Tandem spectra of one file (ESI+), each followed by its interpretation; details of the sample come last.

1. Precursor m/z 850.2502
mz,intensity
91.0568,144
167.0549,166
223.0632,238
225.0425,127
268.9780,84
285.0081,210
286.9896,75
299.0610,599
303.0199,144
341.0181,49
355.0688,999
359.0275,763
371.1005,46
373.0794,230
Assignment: Reads as siloxane background ion. Estimated probability 0.95. Elutes at 12.3 min.

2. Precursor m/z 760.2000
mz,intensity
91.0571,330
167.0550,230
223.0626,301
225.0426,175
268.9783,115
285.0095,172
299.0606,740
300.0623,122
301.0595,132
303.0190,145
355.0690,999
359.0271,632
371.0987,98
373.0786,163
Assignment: Reads as siloxane background ion. Estimated probability 0.95. Elutes at 12.5 min.

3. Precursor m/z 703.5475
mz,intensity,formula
71.0854,48,C5H11+
83.0852,48,C6H11+
94.0080,47,
95.0849,68,C7H11+
117.9456,43,
153.0522,384,C6H10NaO3+
169.9078,47,
239.2361,143,C16H31O+
244.8419,45,
425.3268,382,C25H45O5+
447.3080,999,C25H44NaO5+
551.5030,494,C35H67O4+
573.4821,248,C35H66NaO4+
703.5489,873,C41H76NaO7+ precursor
Assignment: Best ion formula, uncertain: C41H76NaO7+. Elutes at 12.7 min.

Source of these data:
Instrument: LTQ Orbitrap Elite
Sample metadata: run type: blank
Study: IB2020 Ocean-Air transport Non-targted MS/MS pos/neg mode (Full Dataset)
